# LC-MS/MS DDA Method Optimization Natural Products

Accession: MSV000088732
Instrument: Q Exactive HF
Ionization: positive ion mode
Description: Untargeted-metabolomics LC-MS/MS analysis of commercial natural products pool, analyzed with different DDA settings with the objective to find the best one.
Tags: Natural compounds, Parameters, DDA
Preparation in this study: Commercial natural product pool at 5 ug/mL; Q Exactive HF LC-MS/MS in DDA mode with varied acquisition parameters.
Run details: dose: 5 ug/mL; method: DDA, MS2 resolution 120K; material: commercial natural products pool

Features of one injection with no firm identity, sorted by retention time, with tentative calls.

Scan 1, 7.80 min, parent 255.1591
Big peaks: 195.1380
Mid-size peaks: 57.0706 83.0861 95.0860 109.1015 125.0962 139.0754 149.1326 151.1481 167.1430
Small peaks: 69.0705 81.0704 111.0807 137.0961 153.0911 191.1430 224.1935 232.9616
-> Likely formula C14H22O4 ([M+H]+, ion C14H23O4+). Confidence 0.88.
Peaks:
195.1380 C12H19O2+ (C2H4O2 lost)
191.1430 C13H19O+ (CH2O2 + H2O lost)
167.1430 C11H19O+ (C3H4O3 lost)
153.0911 C9H13O2+
151.1481 C11H19+
149.1326 C11H17+
139.0754 C8H11O2+
137.0961 C9H13O+
125.0962 C8H13O+
111.0807 C7H11O+
109.1015 C8H13+
95.0860 C7H11+
83.0861 C6H11+
81.0704 C6H9+
69.0705 C5H9+
57.0706 C4H9+

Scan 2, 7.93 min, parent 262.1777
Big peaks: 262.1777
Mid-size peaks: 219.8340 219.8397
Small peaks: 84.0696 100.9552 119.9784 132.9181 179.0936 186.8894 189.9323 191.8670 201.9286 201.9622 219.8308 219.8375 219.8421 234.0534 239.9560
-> The ion is C14H25NNaO2+. Another ion of the same compound would help confirm this.

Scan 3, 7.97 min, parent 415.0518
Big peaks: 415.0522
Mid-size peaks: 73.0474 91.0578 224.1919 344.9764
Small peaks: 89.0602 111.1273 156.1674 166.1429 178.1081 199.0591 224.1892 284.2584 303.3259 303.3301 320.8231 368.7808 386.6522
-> Small ions: 89.0602 C4H9O2+. Possible markers: 89.0602 (polyethylene glycol unit).

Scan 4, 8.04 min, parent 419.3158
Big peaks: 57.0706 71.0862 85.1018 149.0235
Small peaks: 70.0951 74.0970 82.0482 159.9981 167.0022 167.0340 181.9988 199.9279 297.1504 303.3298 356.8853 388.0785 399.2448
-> Likely formula C26H42O4 ([M+H]+, ion C26H43O4+). Likely class: Benzene and substituted derivatives. Confidence 0.96.
Structure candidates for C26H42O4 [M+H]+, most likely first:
Diisononyl phthalate, CC(C)CCCCCCOC(=O)c1ccccc1C(=O)OCCCCCCC(C)C 30%
Bis(3,5,5-trimethylhexyl) phthalate, CC(CCOC(=O)c1ccccc1C(=O)OCCC(C)CC(C)(C)C)CC(C)(C)C 5%
bis(2,4-dimethylheptyl) benzene-1,2-dicarboxylate, CCCC(C)CC(C)COC(=O)c1ccccc1C(=O)OCC(C)CC(C)CCC 3%
not listed 62%
Peaks:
149.0235 C8H5O3+
85.1018 C6H13+
71.0862 C5H11+
57.0706 C4H9+

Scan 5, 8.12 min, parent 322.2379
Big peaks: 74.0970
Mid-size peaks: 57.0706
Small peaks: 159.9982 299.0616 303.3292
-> The ion is C19H32NO3+. This scan alone may not settle the call. Confidence 0.96.
Peaks:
74.0970 C4H12N+
57.0706 C4H9+

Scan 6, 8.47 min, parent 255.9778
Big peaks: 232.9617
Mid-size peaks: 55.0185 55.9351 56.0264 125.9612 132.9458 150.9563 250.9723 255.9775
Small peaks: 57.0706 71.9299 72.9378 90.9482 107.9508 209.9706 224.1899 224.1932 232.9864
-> Reads as inorganic or metal-containing ion. Confidence 0.80.

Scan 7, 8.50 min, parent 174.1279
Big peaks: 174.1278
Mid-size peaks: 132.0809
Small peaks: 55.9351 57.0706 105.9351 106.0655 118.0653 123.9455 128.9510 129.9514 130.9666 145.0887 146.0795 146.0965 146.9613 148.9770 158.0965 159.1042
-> [M+H]+ of C12H15N, probably 2,2,4-Trimethyl-1,2-dihydroquinoline, CC1=CC(C)(C)Nc2ccccc21. Confidence 0.86.
Structure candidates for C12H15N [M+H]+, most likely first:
2,2,4-Trimethyl-1,2-dihydroquinoline, CC1=CC(C)(C)Nc2ccccc21 86%
not listed 14%
Peaks:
174.1278 C12H16N+ (precursor)
159.1042 C11H13N+•
158.0965 C11H12N+ (CH4 lost)
146.0965 C10H12N+ (C2H4 lost)
145.0887 C10H11N+•
132.0809 C9H10N+ (C3H6 lost)
118.0653 C8H8N+ (C4H8 lost)
106.0655 C7H8N+ (C5H8 lost)
57.0706 C4H9+

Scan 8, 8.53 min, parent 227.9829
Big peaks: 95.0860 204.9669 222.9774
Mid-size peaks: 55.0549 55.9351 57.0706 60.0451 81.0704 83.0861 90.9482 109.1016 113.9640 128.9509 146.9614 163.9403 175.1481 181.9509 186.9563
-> Likely iron adduct ion: FeC6H8N2O4+. Confidence 0.78.

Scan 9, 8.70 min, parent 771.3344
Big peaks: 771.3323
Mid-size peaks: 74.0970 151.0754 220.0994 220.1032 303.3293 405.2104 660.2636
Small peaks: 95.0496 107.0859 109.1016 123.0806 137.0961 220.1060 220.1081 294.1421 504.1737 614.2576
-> Small ions: 151.0754 C9H11O2+, 137.0961 C9H13O+, 123.0806 C8H11O+, 109.1016 C8H13+, 107.0859 C8H11+, 95.0496 C6H7O+.

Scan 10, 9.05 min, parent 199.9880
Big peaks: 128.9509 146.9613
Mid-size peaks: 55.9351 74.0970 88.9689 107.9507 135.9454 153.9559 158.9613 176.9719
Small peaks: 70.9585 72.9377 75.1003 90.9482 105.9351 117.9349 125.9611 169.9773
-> Reads as inorganic or metal-containing ion. Confidence 0.80.

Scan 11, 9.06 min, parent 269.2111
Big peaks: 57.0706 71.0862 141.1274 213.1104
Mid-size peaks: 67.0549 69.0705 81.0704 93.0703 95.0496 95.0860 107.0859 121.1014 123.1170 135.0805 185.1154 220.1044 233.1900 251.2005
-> The ion is C16H29O3+. Confidence 0.96.
Peaks:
251.2005 C16H27O2+ (H2O lost)
233.1900 C16H25O+ (2 H2O lost)
141.1274 C9H17O+
135.0805 C9H11O+
123.1170 C9H15+
121.1014 C9H13+
107.0859 C8H11+
95.0860 C7H11+
95.0496 C6H7O+
93.0703 C7H9+
81.0704 C6H9+
71.0862 C5H11+
69.0705 C5H9+
67.0549 C5H7+
57.0706 C4H9+

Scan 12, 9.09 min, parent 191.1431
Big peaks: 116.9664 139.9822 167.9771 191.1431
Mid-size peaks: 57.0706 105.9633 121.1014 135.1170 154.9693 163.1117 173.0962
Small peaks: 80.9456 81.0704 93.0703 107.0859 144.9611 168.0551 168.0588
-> The ion is C13H19O+. This scan alone may not settle the call. Some main peaks are unassigned, so the spectrum may be mixed.

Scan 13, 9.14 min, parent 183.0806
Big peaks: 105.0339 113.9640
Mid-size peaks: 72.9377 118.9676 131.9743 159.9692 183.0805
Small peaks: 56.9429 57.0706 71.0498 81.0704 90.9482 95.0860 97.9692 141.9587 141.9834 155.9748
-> [M+H]+ of C13H10O, probably Benzophenone, O=C(c1ccccc1)c1ccccc1.

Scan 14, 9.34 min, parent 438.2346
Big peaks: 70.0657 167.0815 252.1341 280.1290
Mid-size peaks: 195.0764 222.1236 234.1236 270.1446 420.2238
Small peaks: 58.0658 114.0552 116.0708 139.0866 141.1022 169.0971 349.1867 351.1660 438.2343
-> Likely formula C20H31N5O6 ([M+H]+, ion C20H32N5O6+). Confidence 0.79.
Structure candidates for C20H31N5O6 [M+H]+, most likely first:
CC1NC(=O)C(C)N(C)C(=O)C2CCCN2C(=O)C(N)COC(=O)C2CCCN2C1=O 23%
not listed 77%
Peaks:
438.2343 C20H32N5O6+ (precursor)
420.2238 C20H30N5O5+ (H2O lost)
351.1660 C16H23N4O5+ (C4H9NO lost)
349.1867 C17H25N4O4+ (C3H7NO2 lost)
280.1290 C13H18N3O4+
270.1446 C12H20N3O4+
252.1341 C12H18N3O3+
234.1236 C12H16N3O2+
222.1236 C11H16N3O2+
195.0764 C9H11N2O3+
169.0971 C8H13N2O2+
167.0815 C8H11N2O2+
141.1022 C7H13N2O+
139.0866 C7H11N2O+
116.0708 C5H10NO2+
114.0552 C5H8NO2+
70.0657 C4H8N+
58.0658 C3H8N+

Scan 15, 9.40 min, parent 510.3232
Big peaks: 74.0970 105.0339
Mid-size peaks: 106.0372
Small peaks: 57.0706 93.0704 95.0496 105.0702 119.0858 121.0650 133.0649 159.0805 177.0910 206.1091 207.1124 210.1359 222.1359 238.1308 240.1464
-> Small ions: 119.0858 C9H11+, 105.0702 C8H9+, 95.0496 C6H7O+.

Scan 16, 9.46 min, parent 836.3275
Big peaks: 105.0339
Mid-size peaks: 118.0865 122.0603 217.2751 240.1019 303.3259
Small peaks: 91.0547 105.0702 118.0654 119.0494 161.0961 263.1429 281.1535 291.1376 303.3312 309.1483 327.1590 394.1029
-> Likely formula C47H49NO13 ([M+H]+, ion C47H50NO13+). Confidence 0.82.
Structure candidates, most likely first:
Taxol, CC(=O)OC1=C2C(C)C(OC(=O)C(O)C(NC(=O)c3ccccc3)c3ccccc3)CC(O)(C(OC(=O)c3ccccc3)C3C4(OC(C)=O)COC4CC(O)C3(C)C1=O)C2(C)C as [M+H-H2O]+ 15%
C=C(C)C12CC(OC(=O)C(O)C(NC(=O)c3ccccc3)c3ccccc3)C(C)=C1C(OC(C)=O)C(=O)C1(C)C(O)CC3OCC3(OC(C)=O)C1C2OC(=O)c1ccccc1 as [M+H]+ 6%
CC(=O)OC1C(=O)C23CC2CC2OCC2(OC(C)=O)C3C(OC(=O)c2ccccc2)C2(O)CC(OC(=O)C(O)C(NC(=O)c3ccccc3)c3ccccc3)C(C)=C1C2(C)C as [M+H]+ 5%
CC(=O)OC1C(=O)C2(C)C(O)CC3OCC3(OC(C)=O)C2C(CC(=O)c2ccccc2)C2(O)CC3(OC(=O)C(O)C(NC(=O)c4ccccc4)c4ccccc4)C(C)=C1C32C as [M+H]+ 4%
not listed 70%
Peaks:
327.1590 C20H23O4+
309.1483 C20H21O3+
291.1376 C20H19O2+
281.1535 C19H21O2+
263.1429 C19H19O+
240.1019 C15H14NO2+
161.0961 C11H13O+
122.0603 C7H8NO+
119.0494 C8H7O+
118.0865 C5H12NO2+
118.0654 C8H8N+
105.0702 C8H9+
105.0339 C7H5O+
91.0547 C7H7+

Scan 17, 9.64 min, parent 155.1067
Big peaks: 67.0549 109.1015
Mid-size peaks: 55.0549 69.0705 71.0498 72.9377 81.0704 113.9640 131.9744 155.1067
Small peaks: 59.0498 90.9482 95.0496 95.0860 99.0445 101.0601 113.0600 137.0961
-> Likely formula C9H14O2 ([M+H]+, ion C9H15O2+). Confidence 0.89.
Peaks:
155.1067 C9H15O2+ (precursor)
137.0961 C9H13O+ (H2O lost)
109.1015 C8H13+ (CH2O2 lost)
101.0601 C5H9O2+ (C4H6 lost)
99.0445 C5H7O2+ (C4H8 lost)
95.0860 C7H11+ (C2H4O2 lost)
95.0496 C6H7O+ (C3H8O lost)
81.0704 C6H9+ (C3H6O2 lost)
71.0498 C4H7O+ (C5H8O lost)
69.0705 C5H9+ (C4H6O2 lost)
67.0549 C5H7+ (C4H8O2 lost)
59.0498 C3H7O+ (C6H8O lost)
55.0549 C4H7+

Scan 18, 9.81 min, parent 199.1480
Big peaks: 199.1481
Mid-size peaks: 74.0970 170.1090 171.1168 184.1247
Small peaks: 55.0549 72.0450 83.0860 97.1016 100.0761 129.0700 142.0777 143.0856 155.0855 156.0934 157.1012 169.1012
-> The ion is C15H19+. This scan alone may not settle the call. Confidence 0.98.
Peaks:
199.1481 C15H19+ (precursor)
184.1247 C14H16+•
171.1168 C13H15+ (C2H4 lost)
170.1090 C13H14+•
169.1012 C13H13+ (C2H6 lost)
157.1012 C12H13+ (C3H6 lost)
156.0934 C12H12+•
155.0855 C12H11+ (C3H8 lost)
143.0856 C11H11+ (C4H8 lost)
83.0860 C6H11+

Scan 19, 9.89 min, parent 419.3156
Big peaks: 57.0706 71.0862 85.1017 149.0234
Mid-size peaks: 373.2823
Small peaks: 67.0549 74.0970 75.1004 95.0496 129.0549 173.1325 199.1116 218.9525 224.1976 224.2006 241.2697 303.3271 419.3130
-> Likely formula C26H42O4 ([M+H]+, ion C26H43O4+). Likely class: Benzene and substituted derivatives. Confidence 0.94.
Structure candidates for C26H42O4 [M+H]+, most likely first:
Diisononyl phthalate, CC(C)CCCCCCOC(=O)c1ccccc1C(=O)OCCCCCCC(C)C 30%
Bis(3,5,5-trimethylhexyl) phthalate, CC(CCOC(=O)c1ccccc1C(=O)OCCC(C)CC(C)(C)C)CC(C)(C)C 5%
bis(2,4-dimethylheptyl) benzene-1,2-dicarboxylate, CCCC(C)CC(C)COC(=O)c1ccccc1C(=O)OCC(C)CC(C)CCC 3%
not listed 62%
Peaks:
419.3130 C26H43O4+ (precursor)
199.1116 C14H15O+
173.1325 C13H17+
149.0234 C8H5O3+
95.0496 C6H7O+
85.1017 C6H13+
71.0862 C5H11+
67.0549 C5H7+
57.0706 C4H9+

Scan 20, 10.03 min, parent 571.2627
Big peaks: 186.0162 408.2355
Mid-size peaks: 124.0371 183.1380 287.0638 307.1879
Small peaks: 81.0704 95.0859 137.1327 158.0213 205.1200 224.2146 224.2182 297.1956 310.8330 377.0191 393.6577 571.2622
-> Tentatively Antimycin A, CCCCCCC1C(=O)OC(C)C(NC(=O)c2cccc(NC=O)c2O)C(=O)OC(C)C1OC(=O)CC(C)C (C28H40N2O9, [M+Na]+). Likely class: Benzene and substituted derivatives. Confidence 0.63.
Structure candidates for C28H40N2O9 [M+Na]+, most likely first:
Antimycin A, CCCCCCC1C(=O)OC(C)C(NC(=O)c2cccc(NC=O)c2O)C(=O)OC(C)C1OC(=O)CC(C)C 63%
Antimycin A1a, CCCCCCC1C(=O)OC(C)C(NC(=O)c2cccc(NC=O)c2O)C(=O)OC(C)C1OC(=O)C(C)CC 14%
CCCCCCC1C(=O)OC(C)C(NC(=O)c2cccc(NC=O)c2O)C(=O)OC(C)C1C(C)(CC)C(=O)O 3%
not listed 20%
Peaks:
571.2622 C28H40N2NaO9+ (precursor)
408.2355 C20H35NNaO6+
307.1879 C16H28NaO4+
287.0638 C12H12N2NaO5+
205.1200 C11H18NaO2+
186.0162 C8H5NNaO3+
183.1380 C11H19O2+
158.0213 C7H5NNaO2+
137.1327 C10H17+
124.0371 C4H7NNaO2+
95.0859 C7H11+
81.0704 C6H9+

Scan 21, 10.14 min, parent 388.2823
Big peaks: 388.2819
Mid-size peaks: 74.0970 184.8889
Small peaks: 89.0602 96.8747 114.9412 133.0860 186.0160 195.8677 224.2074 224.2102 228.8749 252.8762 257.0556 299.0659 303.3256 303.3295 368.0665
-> Small ions: 133.0860 C6H13O3+, 89.0602 C4H9O2+. Possible markers: 89.0602 (polyethylene glycol unit).

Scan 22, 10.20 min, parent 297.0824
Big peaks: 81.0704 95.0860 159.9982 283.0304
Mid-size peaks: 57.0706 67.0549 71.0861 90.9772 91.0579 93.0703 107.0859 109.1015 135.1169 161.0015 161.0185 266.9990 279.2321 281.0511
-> Reads as siloxane background ion. This scan alone may not settle the call. Confidence 0.93.

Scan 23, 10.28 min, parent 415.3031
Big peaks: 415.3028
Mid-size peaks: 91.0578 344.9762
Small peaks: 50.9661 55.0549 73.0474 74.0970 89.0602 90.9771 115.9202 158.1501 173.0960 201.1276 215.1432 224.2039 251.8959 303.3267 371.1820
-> Small ions: 89.0602 C4H9O2+. Possible markers: 89.0602 (polyethylene glycol unit).

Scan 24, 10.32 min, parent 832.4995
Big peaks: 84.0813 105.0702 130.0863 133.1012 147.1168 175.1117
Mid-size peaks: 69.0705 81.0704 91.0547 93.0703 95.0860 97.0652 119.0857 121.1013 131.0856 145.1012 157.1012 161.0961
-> Small ions: 157.1012 C12H13+, 147.1168 C11H15+, 145.1012 C11H13+, 133.1012 C10H13+, 131.0856 C10H11+, 130.0863 C6H12NO2+, 121.1013 C9H13+, 119.0857 C9H11+, 105.0702 C8H9+, 97.0652 C6H9O+, 95.0860 C7H11+, 93.0703 C7H9+, 91.0547 C7H7+, 84.0813 C5H10N+, 81.0704 C6H9+. Possible markers: 91.0547 (benzyl or tropylium), 84.0813 (lysine or pipecolate immonium).

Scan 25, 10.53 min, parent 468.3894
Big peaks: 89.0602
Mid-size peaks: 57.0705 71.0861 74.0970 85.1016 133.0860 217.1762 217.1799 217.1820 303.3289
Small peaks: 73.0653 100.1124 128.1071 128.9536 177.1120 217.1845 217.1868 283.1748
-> Tentative composition C24H54NO7+. Confidence 0.56.
Peaks:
283.1748 C12H27O7+
217.1820 C15H23N+•
217.1799 C12H25O3+
85.1016 C6H13+
73.0653 C4H9O+
71.0861 C5H11+
57.0705 C4H9+
